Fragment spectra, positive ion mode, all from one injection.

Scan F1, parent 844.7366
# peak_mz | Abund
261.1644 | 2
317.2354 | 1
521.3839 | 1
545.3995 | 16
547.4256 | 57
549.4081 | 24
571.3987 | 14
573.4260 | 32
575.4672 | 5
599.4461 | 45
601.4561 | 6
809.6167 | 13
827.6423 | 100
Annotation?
Ion formula C53H98NO6+; adduct and structure open. A better scan would help confirm this. Much of the strong signal is not assigned to this ion. Elutes at 1604 s.

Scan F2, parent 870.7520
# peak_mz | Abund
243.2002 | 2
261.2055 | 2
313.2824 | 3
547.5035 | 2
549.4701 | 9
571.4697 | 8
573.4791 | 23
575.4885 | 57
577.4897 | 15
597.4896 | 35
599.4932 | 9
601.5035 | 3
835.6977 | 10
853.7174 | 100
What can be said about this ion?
Ion formula C55H100NO6+; adduct and structure open. Elutes at 1617 s.

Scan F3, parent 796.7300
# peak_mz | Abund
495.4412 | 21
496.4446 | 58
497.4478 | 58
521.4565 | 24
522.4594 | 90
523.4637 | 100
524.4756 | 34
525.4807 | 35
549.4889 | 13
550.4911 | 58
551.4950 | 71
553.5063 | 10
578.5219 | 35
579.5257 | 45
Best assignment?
Best ion formula, uncertain: C49H96NO6+. What was isolated is the M+2 isotope of that ion. Elutes at 1628 s.

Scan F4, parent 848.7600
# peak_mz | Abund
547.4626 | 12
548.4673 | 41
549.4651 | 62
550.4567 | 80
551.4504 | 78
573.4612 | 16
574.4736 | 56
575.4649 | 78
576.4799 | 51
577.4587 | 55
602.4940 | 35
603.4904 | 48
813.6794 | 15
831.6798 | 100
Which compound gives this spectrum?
Best ion formula, uncertain: C53H100NO6+. What was isolated is the M+2 isotope of that ion. Elutes at 1628 s.

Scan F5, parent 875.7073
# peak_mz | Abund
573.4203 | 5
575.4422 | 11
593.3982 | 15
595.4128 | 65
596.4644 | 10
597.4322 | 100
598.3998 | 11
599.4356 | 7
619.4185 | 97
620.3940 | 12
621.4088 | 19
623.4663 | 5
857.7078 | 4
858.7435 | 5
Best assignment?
Ion formula C55H96NaO6+; adduct and structure open. A better scan would help confirm this. Much of the strong signal is not assigned to this ion. Elutes at 1615 s.

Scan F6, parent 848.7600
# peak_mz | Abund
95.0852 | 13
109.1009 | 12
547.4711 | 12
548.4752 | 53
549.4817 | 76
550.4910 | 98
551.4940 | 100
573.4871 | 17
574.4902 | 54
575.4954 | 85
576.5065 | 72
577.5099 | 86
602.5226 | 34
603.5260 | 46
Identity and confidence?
Ion formula C53H100NO6+; adduct and structure open. What was isolated is the M+2 isotope of that ion. Elutes at 1628 s.

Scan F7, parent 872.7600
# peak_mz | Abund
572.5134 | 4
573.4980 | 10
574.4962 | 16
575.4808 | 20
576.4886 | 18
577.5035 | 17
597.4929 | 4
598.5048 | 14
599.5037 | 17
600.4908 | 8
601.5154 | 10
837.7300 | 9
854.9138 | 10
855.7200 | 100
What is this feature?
Best ion formula, uncertain: C55H100NO6+. What was isolated is the M+2 isotope of that ion. Elutes at 1611 s.

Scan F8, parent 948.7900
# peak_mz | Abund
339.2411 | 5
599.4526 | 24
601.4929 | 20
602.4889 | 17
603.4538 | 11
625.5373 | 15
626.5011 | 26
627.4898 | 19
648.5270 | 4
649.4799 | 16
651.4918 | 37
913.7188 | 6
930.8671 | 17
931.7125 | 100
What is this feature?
Ion formula C61H104NO6+; adduct and structure open. What was isolated is the M+2 isotope of that ion. Elutes at 1620 s.

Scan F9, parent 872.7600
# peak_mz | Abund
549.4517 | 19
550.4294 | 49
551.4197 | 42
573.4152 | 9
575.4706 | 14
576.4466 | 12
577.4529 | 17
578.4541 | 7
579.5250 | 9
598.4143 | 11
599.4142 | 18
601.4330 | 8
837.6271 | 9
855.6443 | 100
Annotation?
Best ion formula, uncertain: C55H100NO6+. What was isolated is the M+2 isotope of that ion. Elutes at 1622 s.

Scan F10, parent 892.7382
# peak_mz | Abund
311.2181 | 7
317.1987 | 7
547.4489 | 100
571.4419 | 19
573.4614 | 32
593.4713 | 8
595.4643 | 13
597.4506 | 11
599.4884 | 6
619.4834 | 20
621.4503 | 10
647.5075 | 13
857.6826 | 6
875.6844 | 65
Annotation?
Ion formula C57H98NO6+; adduct and structure open. A better scan would help confirm this. Elutes at 1578 s.

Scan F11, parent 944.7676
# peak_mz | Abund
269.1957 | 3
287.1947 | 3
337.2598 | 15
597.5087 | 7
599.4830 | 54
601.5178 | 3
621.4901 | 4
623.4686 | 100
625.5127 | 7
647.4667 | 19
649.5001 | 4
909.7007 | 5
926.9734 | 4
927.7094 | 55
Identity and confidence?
Best ion formula, uncertain: C61H102NO6+. Elutes at 1586 s.
Fragment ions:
  337.2598: C20H35NO3+•
  597.5087: C36H69O6+
  599.4830: C42H63O2+
  623.4686: C40H63O5+
  647.4667: C42H63O5+

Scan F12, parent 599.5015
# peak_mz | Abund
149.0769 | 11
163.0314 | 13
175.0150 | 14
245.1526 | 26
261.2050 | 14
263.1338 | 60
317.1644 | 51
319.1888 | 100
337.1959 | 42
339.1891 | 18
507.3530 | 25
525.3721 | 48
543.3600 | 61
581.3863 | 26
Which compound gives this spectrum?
Best ion formula, uncertain: C39H67O4+. Much of the strong signal is not assigned to this ion. Elutes at 1636 s.

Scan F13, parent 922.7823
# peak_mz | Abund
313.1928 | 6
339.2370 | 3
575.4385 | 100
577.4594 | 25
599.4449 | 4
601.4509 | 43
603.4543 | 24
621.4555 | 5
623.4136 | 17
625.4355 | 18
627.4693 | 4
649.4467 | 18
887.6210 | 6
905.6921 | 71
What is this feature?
Best ion formula, uncertain: C59H104NO6+. Much of the strong signal is not assigned to this ion. Elutes at 1634 s.

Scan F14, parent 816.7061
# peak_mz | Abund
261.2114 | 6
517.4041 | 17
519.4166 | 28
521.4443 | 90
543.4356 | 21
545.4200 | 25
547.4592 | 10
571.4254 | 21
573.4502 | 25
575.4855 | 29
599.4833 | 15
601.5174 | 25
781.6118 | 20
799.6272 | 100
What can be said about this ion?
Best ion formula, uncertain: C51H94NO6+. Elutes at 1577 s.

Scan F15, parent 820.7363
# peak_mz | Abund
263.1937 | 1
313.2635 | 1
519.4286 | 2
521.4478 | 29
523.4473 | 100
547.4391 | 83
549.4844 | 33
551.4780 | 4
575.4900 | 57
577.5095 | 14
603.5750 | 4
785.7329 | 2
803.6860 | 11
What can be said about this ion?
Ion formula C51H98NO6+; adduct and structure open. A better scan would help confirm this. Much of the strong signal is not assigned to this ion. Elutes at 1634 s.

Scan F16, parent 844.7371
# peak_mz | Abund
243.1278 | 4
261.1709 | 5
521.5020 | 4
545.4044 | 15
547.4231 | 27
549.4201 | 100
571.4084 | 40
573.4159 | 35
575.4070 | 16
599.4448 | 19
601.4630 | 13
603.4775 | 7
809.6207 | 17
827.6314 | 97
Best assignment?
Ion formula C53H98NO6+; adduct and structure open. A better scan would help confirm this. Much of the strong signal is not assigned to this ion. Elutes at 1613 s.

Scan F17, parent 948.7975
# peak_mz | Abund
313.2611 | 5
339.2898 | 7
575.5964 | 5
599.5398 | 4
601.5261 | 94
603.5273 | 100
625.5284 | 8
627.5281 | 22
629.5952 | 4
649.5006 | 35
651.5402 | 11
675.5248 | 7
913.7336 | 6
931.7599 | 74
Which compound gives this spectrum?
Ion formula C61H106NO6+; adduct and structure open. Elutes at 1636 s.

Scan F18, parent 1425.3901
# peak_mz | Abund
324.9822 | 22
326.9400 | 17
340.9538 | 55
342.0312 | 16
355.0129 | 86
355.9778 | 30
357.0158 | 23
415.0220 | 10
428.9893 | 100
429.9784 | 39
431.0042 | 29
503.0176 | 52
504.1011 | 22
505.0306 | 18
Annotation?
Likely siloxane background ion. A better scan would help confirm this. Estimated probability 0.93. Elutes at 1596 s.

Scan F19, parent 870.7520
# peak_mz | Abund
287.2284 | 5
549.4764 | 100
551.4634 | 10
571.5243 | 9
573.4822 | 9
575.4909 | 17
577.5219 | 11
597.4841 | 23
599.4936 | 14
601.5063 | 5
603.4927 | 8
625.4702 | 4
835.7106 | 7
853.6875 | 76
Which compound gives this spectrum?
Best ion formula, uncertain: C55H100NO6+. A better scan would help confirm this. Estimated probability 0.77. Elutes at 1625 s.
Fragment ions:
  549.4764: C34H63NO4+•
  575.4909: C36H65NO4+•
  577.5219: C40H67NO+•

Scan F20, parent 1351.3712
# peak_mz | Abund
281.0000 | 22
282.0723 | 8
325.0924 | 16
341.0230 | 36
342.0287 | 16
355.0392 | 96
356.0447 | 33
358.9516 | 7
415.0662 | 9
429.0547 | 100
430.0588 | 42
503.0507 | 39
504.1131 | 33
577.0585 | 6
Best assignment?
Likely siloxane background ion. A better scan would help confirm this. Estimated probability 0.93. Elutes at 1581 s.

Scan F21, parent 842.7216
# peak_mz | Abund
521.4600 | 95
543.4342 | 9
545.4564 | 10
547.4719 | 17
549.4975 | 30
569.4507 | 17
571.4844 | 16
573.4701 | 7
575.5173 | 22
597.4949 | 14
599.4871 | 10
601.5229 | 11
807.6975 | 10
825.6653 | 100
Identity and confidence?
Best ion formula, uncertain: C53H96NO6+. Elutes at 1589 s.

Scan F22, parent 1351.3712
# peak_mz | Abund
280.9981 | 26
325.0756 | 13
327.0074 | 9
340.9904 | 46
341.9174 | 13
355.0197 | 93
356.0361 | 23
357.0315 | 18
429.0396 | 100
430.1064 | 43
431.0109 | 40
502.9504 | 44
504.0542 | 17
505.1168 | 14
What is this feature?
Likely siloxane background ion. A better scan would help confirm this. Estimated probability 0.93. Elutes at 1580 s.

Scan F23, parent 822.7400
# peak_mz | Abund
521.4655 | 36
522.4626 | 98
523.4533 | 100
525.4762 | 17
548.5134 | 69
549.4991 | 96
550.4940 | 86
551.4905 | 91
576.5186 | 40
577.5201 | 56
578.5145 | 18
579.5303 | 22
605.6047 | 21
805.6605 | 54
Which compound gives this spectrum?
Best ion formula, uncertain: C51H98NO6+. What was isolated is the M+2 isotope of that ion. Elutes at 1626 s.

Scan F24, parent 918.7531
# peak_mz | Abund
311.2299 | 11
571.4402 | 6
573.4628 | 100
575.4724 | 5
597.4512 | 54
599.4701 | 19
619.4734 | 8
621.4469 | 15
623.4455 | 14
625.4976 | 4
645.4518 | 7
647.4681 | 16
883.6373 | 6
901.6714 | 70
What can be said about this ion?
Ion formula C59H100NO6+; adduct and structure open. A better scan would help confirm this. Elutes at 1584 s.

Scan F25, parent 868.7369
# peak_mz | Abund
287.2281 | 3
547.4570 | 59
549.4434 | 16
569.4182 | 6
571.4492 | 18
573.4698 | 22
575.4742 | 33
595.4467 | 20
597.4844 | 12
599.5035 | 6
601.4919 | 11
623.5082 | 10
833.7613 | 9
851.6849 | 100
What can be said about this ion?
Ion formula C55H98NO6+; adduct and structure open. Much of the strong signal is not assigned to this ion. Elutes at 1593 s.

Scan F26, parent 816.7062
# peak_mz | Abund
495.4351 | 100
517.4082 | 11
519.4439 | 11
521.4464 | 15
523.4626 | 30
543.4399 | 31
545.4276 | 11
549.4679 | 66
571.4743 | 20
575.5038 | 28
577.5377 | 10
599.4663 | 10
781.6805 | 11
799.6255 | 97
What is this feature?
Best ion formula, uncertain: C51H94NO6+. Much of the strong signal is not assigned to this ion. Elutes at 1587 s.

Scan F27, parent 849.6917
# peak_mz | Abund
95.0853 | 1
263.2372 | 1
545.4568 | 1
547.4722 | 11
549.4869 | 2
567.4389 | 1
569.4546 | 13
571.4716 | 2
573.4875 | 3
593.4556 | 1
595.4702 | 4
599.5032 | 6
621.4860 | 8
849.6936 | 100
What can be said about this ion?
Best ion formula, uncertain: C53H94NaO6+. Elutes at 1602 s.
Fragment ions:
  95.0853: C7H11+
  263.2372: C18H31O+
  545.4568: C35H61O4+
  547.4722: C35H63O4+
  549.4869: C35H65O4+
  571.4716: C37H63O4+
  573.4875: C37H65O4+
  593.4556: C37H62NaO4+
  599.5032: C39H67O4+
  621.4860: C39H66NaO4+
  849.6936: precursor

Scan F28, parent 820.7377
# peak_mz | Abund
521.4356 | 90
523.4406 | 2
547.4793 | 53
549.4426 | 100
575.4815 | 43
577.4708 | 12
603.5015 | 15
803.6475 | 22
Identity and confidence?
Ion formula C51H98NO6+; adduct and structure open. A better scan would help confirm this. Much of the strong signal is not assigned to this ion. Elutes at 1624 s.

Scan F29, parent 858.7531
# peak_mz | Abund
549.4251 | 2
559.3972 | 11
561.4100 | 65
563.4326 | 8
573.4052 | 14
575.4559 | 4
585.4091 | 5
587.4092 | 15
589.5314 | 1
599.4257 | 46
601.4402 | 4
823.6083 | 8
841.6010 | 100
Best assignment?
Ion formula C54H100NO6+; adduct and structure open. A better scan would help confirm this. Much of the strong signal is not assigned to this ion. Elutes at 1617 s.

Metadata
Instrument: LTQ Velos ETD
Preparation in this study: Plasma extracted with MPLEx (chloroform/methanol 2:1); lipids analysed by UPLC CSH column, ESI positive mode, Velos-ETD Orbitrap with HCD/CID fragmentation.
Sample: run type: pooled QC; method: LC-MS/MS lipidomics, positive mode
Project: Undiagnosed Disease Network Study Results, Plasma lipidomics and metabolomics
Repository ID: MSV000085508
